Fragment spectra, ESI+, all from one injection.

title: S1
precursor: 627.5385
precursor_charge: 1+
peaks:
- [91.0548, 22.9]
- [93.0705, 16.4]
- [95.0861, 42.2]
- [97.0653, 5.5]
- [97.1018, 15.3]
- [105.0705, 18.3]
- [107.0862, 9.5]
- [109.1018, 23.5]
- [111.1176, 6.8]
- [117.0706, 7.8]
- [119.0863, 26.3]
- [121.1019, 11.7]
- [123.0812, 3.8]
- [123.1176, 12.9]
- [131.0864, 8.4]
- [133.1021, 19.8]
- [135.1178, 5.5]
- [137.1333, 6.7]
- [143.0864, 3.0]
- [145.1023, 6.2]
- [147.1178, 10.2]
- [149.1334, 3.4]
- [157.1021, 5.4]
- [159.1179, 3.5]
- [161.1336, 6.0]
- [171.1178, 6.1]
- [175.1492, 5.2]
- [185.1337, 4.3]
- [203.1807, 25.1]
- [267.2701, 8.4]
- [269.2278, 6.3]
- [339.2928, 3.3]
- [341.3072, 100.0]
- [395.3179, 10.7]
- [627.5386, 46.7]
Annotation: Ion formula probably C41H71O4+. RT 17.3 min.
Peak assignments: m/z 91.0548 C7H7+; m/z 93.0705 C7H9+; m/z 95.0861 C7H11+; m/z 97.0653 C6H9O+; m/z 97.1018 C7H13+; m/z 105.0705 C8H9+; m/z 107.0862 C8H11+; m/z 109.1018 C8H13+; m/z 111.1176 C8H15+; m/z 117.0706 C9H9+; m/z 119.0863 C9H11+; m/z 121.1019 C9H13+; m/z 123.1176 C9H15+; m/z 131.0864 C10H11+; m/z 133.1021 C10H13+; m/z 135.1178 C10H15+; m/z 137.1333 C10H17+; m/z 145.1023 C11H13+; m/z 147.1178 C11H15+; m/z 157.1021 C12H13+; m/z 161.1336 C12H17+; m/z 171.1178 C13H15+; m/z 175.1492 C13H19+; m/z 185.1337 C14H17+; m/z 203.1807 C15H23+; m/z 267.2701 C18H35O+; m/z 269.2278 C20H29+; m/z 341.3072 C21H41O3+; m/z 395.3179 C24H43O4+; m/z 627.5386 C41H71O4+ precursor

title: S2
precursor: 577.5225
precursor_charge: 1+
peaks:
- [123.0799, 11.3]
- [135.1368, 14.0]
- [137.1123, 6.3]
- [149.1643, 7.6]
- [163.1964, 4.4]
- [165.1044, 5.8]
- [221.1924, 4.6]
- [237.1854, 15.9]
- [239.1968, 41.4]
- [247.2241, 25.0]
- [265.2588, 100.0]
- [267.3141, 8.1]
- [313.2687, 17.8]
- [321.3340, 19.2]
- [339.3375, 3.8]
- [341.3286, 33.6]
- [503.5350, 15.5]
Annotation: The ion is C37H69O4+. A better scan would help confirm this. Some main peaks are unassigned, so the spectrum may be mixed. RT 17.3 min.

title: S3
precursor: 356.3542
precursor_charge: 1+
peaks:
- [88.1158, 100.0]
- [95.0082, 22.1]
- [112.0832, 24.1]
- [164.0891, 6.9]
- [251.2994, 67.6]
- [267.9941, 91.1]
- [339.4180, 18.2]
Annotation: The ion is C22H46NO2+. Some main peaks are unassigned, so the spectrum may be mixed. RT 17.4 min.

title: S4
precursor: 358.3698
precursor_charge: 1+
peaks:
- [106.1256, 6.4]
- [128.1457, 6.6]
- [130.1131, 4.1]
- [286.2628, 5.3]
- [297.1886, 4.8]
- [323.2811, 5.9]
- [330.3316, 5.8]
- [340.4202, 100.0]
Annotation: The ion is C22H48NO2+. A better scan would help confirm this. RT 17.4 min.

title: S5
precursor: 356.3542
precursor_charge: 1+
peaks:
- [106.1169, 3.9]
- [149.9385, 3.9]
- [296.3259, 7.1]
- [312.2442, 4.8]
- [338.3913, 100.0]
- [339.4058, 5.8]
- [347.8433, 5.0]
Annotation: The ion is C22H46NO2+. Some main peaks are unassigned, so the spectrum may be mixed. RT 17.5 min.

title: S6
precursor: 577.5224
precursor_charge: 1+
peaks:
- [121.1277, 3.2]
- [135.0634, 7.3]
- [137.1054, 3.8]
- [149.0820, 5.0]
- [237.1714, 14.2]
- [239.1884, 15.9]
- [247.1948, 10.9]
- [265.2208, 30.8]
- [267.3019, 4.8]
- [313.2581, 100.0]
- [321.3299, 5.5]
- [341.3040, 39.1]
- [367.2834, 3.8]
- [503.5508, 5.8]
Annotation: The ion is C37H69O4+. A better scan would help confirm this. Some main peaks are unassigned, so the spectrum may be mixed. RT 17.5 min.

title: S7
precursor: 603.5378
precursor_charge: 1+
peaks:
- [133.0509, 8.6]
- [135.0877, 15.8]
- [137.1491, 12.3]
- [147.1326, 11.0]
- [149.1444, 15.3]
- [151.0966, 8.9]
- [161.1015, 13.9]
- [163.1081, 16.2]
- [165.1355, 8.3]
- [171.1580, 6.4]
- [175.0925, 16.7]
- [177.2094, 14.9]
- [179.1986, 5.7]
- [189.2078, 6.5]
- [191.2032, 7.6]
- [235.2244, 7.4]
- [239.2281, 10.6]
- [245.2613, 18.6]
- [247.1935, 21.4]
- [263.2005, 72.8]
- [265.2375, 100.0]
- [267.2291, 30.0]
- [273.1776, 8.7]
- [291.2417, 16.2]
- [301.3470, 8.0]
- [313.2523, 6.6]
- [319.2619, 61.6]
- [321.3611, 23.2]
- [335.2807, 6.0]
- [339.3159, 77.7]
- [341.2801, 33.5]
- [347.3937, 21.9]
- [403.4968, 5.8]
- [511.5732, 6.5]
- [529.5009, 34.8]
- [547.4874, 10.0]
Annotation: Ion formula probably C39H71O4+. Some main peaks are unassigned, so the spectrum may be mixed. RT 17.5 min.

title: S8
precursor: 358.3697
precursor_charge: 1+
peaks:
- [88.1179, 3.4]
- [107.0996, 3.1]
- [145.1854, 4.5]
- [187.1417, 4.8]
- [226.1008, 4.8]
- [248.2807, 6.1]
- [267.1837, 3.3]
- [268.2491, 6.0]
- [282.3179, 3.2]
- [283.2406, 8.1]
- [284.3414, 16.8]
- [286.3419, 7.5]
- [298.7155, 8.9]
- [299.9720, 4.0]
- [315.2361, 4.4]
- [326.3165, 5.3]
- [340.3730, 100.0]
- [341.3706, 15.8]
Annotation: Ion formula probably C22H48NO2+. RT 17.6 min.

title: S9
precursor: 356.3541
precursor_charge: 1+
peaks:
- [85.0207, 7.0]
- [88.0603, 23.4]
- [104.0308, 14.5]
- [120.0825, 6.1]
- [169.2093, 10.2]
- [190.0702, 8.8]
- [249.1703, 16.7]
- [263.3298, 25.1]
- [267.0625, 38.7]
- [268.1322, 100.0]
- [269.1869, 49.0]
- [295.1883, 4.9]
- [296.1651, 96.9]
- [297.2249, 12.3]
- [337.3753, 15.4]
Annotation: The ion is C22H46NO2+. Some main peaks are unassigned, so the spectrum may be mixed. RT 17.7 min.

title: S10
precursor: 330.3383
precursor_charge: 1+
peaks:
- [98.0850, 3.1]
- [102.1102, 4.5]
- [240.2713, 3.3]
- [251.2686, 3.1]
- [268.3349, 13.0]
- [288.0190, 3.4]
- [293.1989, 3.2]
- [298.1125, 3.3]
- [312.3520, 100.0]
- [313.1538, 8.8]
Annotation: Ion formula probably C20H44NO2+. Some main peaks are unassigned, so the spectrum may be mixed. RT 17.7 min.

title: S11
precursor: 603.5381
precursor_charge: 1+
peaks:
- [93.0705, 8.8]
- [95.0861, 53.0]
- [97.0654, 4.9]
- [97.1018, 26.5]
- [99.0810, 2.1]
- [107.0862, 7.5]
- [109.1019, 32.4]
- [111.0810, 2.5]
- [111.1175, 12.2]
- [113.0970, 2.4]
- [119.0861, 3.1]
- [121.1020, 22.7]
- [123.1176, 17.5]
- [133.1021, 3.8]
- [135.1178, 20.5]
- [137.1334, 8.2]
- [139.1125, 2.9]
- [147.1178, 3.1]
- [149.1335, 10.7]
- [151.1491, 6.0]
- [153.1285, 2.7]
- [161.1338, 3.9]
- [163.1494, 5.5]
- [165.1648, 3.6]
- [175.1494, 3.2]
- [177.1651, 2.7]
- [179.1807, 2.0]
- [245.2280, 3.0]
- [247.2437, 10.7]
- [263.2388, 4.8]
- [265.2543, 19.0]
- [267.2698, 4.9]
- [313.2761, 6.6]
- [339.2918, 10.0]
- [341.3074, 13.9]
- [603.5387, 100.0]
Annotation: C39H71O4+; most likely C39H72O5 as [M+H-H2O]+. No structure assigned. Likely class: Glycerolipids. (p = 0.90). RT 17.7 min.
Peak assignments: m/z 93.0705 C7H9+; m/z 95.0861 C7H11+; m/z 97.0654 C6H9O+; m/z 97.1018 C7H13+; m/z 99.0810 C6H11O+; m/z 107.0862 C8H11+; m/z 109.1019 C8H13+; m/z 111.0810 C7H11O+; m/z 111.1175 C8H15+; m/z 113.0970 C7H13O+; m/z 119.0861 C9H11+; m/z 121.1020 C9H13+; m/z 123.1176 C9H15+; m/z 133.1021 C10H13+; m/z 135.1178 C10H15+; m/z 137.1334 C10H17+; m/z 139.1125 C9H15O+; m/z 147.1178 C11H15+; m/z 149.1335 C11H17+; m/z 151.1491 C11H19+; m/z 153.1285 C10H17O+; m/z 161.1338 C12H17+; m/z 163.1494 C12H19+; m/z 165.1648 C12H21+; m/z 175.1494 C13H19+; m/z 177.1651 C13H21+; m/z 245.2280 C18H29+; m/z 247.2437 C18H31+; m/z 263.2388 C18H31O+; m/z 265.2543 C18H33O+; m/z 267.2698 C18H35O+; m/z 313.2761 C19H37O3+; m/z 339.2918 C21H39O3+; m/z 341.3074 C21H41O3+; m/z 603.5387 C39H71O4+ precursor

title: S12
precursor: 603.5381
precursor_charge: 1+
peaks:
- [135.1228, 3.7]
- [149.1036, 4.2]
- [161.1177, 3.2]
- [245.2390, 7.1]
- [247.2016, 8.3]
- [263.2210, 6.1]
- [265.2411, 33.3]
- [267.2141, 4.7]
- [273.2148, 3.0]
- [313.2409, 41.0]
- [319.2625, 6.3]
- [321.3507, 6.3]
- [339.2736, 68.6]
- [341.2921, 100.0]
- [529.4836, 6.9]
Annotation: Ion formula probably C39H71O4+. Some main peaks are unassigned, so the spectrum may be mixed. RT 17.7 min.

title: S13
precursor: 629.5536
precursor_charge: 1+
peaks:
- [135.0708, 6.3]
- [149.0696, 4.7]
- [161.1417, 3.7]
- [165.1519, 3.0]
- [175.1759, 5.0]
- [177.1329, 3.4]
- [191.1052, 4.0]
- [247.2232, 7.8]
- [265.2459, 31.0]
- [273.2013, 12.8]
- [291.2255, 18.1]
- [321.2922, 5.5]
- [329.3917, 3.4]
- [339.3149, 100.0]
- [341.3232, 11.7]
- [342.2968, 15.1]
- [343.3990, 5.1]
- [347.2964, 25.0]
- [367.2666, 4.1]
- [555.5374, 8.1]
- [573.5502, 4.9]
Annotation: Ion formula probably C41H73O4+. A better scan would help confirm this. Some main peaks are unassigned, so the spectrum may be mixed. RT 17.8 min.

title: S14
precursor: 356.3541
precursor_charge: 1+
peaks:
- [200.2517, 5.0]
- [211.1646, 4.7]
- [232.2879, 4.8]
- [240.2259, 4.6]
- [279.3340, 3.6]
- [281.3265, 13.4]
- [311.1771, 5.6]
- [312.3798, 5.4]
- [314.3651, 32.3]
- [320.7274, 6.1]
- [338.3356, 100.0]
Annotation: The ion is C22H46NO2+. Some main peaks are unassigned, so the spectrum may be mixed. RT 17.8 min.

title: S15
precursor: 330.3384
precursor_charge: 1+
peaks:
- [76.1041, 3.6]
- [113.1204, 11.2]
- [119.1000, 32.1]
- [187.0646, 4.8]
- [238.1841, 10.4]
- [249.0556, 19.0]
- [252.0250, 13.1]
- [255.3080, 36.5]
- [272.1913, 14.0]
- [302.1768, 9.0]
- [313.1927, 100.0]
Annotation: Ion formula probably C20H44NO2+. Some main peaks are unassigned, so the spectrum may be mixed. RT 17.8 min.

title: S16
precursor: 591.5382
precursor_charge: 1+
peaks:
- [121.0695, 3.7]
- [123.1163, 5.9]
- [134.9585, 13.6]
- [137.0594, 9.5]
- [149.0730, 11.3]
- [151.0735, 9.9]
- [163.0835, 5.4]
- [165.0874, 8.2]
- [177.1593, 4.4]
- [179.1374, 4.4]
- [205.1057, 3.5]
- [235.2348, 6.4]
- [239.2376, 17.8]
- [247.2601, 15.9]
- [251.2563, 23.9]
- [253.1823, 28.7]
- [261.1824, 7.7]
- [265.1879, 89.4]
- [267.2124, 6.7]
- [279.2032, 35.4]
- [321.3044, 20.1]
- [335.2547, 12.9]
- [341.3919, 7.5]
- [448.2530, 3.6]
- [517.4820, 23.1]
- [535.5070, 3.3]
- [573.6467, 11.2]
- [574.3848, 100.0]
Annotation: Ion formula probably C38H71O4+. A better scan would help confirm this. Some main peaks are unassigned, so the spectrum may be mixed. RT 17.9 min.

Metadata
Organism: Homo sapiens
Mass spectrometer: LTQ Orbitrap Velos
Treatment: viral protein NSP7 plasmid
Strain: HEK293T
Material: cells
Time: 48 h
Title: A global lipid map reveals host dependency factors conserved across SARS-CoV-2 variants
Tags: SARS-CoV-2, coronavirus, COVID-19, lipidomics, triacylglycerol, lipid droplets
